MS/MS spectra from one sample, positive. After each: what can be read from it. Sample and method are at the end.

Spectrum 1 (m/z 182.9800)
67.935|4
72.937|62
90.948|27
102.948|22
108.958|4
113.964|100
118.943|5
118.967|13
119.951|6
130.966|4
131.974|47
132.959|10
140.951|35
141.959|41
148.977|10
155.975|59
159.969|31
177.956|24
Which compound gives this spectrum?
Likely inorganic or metal-containing ion. Observed at 0.1 min.

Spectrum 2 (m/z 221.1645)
62.025|6
62.885|4
74.056|5
80.984|5
128.868|5
162.128|38 C11H16N+ (C2H5NO lost)
176.144|6 C12H18N+ (CH3NO lost)
184.895|5
221.165|100 C13H21N2O+ precursor
Which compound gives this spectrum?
C13H21N2O+; most likely C13H20N2O as [M+H]+. No structure assigned. Observed at 0.1 min.

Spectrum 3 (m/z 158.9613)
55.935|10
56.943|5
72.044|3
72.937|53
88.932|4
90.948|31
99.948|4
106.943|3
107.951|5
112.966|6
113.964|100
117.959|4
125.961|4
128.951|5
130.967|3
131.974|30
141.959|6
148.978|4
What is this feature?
Likely inorganic or metal-containing ion. Observed at 1.0 min.

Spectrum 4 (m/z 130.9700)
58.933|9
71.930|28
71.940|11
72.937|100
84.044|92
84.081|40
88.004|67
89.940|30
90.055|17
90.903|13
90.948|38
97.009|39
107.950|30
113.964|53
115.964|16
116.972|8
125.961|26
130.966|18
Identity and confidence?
No formula scored well. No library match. Observed at 0.3 min.

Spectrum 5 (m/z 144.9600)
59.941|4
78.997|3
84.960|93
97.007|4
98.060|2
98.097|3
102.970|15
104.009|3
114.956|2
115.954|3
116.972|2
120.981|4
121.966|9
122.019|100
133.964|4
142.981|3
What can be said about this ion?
Likely inorganic or metal-containing ion. Observed at 0.9 min.

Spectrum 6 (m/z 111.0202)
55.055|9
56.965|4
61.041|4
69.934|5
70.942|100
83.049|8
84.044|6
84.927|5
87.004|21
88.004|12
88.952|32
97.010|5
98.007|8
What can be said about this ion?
No formula scored well. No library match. Observed at 0.6 min.

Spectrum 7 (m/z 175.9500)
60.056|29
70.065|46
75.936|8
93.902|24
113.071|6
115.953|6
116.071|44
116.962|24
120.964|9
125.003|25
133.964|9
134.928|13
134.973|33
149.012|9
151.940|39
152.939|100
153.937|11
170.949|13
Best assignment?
Likely inorganic or metal-containing ion. Observed at 0.3 min.

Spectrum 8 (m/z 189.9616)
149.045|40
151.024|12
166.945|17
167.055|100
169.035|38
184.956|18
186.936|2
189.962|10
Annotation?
Likely siloxane background ion. Observed at 0.5 min.

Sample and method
MS platform: Q Exactive
Method: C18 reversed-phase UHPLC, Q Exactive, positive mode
Run type: blank
Title: SEED - Rat Cecum
